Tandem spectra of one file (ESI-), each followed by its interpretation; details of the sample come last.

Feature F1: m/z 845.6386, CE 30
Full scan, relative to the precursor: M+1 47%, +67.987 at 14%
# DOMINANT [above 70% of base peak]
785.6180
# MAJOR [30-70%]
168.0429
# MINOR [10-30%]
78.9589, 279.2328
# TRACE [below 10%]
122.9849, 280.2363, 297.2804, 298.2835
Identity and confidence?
A weak lead: SM 40:2;O3, C45H89N2O7P, [M+HCOO]-. Retention 12.7 min.
Peak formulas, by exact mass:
  785.6180 C44H86N2O7P- loss of C2H4O2
  297.2804 C19H37O2-
  279.2328 C18H31O2-
  168.0429 C4H11NO4P-
  78.9589 O3P-

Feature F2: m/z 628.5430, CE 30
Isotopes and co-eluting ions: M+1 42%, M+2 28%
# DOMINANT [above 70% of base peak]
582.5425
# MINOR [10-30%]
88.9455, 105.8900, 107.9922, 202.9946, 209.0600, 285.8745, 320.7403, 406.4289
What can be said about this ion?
Likely inorganic or metal-containing ion. Retention 12.7 min.

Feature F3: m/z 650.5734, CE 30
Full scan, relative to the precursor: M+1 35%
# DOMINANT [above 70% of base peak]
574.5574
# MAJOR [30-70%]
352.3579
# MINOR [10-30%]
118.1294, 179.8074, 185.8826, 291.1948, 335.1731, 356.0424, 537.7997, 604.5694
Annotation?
Best ion formula, uncertain: C40H76NO5-. Retention 12.8 min.
Peak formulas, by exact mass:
  604.5694 C39H74NO3- loss of CH2O2
  574.5574 C38H72NO2- loss of C2H4O3
  352.3579 C23H46NO-
  291.1948 C18H27O3-

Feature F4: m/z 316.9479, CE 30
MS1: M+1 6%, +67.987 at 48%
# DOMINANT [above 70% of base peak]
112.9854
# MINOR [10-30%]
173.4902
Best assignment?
Likely inorganic or metal-containing ion. A better scan would help confirm this. Retention 12.8 min.

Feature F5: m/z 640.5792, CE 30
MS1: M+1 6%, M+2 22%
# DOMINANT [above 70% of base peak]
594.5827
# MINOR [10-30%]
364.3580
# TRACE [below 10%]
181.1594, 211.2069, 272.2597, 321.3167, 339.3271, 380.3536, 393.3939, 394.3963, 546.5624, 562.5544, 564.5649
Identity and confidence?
Likely inorganic or metal-containing ion. A better scan would help confirm this. Retention 12.8 min.

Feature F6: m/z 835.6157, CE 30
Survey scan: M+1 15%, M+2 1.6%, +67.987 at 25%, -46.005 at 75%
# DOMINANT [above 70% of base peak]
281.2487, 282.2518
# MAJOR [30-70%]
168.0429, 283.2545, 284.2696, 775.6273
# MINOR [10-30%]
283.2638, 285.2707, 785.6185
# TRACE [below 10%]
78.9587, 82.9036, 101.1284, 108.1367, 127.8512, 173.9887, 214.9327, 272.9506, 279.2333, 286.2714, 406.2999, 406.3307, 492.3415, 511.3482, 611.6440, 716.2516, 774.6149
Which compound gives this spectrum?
Best ion formula, uncertain: C44H88N2O10P-. Another ion of the same compound would help confirm this. Retention 12.8 min.

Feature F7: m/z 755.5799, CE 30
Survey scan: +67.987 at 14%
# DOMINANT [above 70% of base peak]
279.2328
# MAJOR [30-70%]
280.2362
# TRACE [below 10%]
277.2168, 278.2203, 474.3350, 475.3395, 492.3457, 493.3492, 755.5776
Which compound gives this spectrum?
Likely the lipid PE O-38:3 (C43H82NO7P, [M-H]-). The selected precursor is its M+1 isotope peak. Retention 12.8 min.

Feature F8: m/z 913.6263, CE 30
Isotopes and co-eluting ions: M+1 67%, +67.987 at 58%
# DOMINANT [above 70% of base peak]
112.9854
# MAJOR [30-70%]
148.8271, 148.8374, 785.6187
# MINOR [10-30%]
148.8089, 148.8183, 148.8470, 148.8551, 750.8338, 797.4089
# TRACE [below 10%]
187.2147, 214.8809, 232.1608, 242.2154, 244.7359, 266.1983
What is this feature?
Best ion formula, uncertain: C47H91N2NaO11P-. Another ion of the same compound would help confirm this. Some main peaks are unassigned, so the spectrum may be mixed. Retention 12.8 min.

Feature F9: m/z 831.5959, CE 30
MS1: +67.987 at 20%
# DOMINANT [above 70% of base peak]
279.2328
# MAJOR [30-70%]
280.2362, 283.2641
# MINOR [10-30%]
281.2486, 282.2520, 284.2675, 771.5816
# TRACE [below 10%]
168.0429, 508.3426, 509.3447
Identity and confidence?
[M+HCOO]- of PC 36:2, C44H84NO8P. The selected precursor is its M+1 isotope peak. Retention 12.8 min.

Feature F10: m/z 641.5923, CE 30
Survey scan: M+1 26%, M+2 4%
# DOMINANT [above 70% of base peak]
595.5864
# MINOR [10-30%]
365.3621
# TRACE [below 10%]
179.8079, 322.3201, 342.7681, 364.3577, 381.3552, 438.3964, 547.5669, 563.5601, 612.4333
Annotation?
Likely inorganic or metal-containing ion. Retention 12.9 min.

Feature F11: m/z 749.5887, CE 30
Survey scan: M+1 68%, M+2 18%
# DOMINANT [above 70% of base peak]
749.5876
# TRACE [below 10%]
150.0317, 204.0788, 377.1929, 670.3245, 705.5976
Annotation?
C52H77O3-; most likely C52H78O3 as [M-H]-. No structure assigned. Retention 12.9 min.
Peak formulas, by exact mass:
  749.5876 C52H77O3- precursor
  705.5976 C51H77O- loss of CO2
  204.0788 C12H12O3-•
  150.0317 C8H6O3-•
Possible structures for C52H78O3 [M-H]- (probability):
  4-hydroxy-3-all-trans-nonaprenylbenzoic acid, CC(C)=CCCC(C)=CCCC(C)=CCCC(C)=CCCC(C)=CCCC(C)=CCCC(C)=CCCC(C)=CCCC(C)=CCc1cc(C(=O)O)ccc1O, p=0.37
  other, p=0.63

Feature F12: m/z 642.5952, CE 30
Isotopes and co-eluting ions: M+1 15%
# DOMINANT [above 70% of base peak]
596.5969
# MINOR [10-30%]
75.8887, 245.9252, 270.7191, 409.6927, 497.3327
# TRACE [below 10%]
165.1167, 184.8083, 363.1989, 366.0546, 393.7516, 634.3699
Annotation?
Likely inorganic or metal-containing ion. Retention 12.9 min.

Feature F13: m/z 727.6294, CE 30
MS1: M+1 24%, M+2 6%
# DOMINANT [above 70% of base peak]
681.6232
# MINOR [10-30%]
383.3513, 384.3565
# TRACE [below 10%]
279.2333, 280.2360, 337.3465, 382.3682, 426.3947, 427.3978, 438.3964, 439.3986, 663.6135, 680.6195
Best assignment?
Composition C43H84NO7-; not identified further. Class: Sphingolipids. The selected precursor is its M+1 isotope peak. Retention 12.9 min.

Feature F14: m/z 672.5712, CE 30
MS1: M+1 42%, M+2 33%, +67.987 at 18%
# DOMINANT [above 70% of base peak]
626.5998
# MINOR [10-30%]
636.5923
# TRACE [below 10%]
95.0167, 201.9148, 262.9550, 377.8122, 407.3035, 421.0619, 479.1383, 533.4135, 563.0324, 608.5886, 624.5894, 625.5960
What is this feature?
Likely inorganic or metal-containing ion. Retention 12.9 min.

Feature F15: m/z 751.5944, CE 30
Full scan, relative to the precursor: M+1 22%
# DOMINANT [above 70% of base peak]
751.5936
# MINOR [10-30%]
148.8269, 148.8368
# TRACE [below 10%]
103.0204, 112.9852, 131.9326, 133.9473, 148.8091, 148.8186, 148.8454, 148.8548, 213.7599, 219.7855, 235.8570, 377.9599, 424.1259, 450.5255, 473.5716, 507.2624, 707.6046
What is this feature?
Best ion formula, uncertain: C52H77O3-. The selected precursor is its M+2 isotope peak. Retention 13.0 min.

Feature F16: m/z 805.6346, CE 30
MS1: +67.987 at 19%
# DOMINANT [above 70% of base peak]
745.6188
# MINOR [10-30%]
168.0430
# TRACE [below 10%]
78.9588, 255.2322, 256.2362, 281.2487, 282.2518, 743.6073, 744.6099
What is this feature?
Likely the lipid SM 38:1;O2 (C43H87N2O6P, [M+HCOO]-). The selected precursor is its M+2 isotope peak. Retention 13.0 min.

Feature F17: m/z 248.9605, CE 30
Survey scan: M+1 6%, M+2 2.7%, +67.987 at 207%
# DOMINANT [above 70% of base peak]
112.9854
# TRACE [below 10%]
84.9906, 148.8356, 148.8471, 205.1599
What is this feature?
Likely inorganic or metal-containing ion. Retention 13.0 min.

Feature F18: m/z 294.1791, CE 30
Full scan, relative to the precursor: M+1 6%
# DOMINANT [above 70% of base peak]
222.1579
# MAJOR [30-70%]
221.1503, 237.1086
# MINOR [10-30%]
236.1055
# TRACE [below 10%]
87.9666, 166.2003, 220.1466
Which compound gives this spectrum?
Composition C17H25O4-; not identified further. The selected precursor is its M+1 isotope peak. Retention 13.0 min.

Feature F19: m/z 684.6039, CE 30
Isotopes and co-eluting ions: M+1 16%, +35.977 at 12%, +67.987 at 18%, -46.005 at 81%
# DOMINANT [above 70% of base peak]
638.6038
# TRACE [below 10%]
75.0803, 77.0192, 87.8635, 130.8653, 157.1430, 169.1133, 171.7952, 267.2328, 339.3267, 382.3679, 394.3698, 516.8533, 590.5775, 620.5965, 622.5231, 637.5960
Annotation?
Likely inorganic or metal-containing ion. Retention 13.0 min.

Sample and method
Species: Helicoverpa armigera
Instrument: Thermo Fusion Tribrid Orbitrap
Sample metadata: treatment: artificial diet with rCanPI-7 protease inhibitor; material: whole larvae; time: early response (0.5-6 h); medium: artificial diet; method: negative mode; sample source: Early
Project: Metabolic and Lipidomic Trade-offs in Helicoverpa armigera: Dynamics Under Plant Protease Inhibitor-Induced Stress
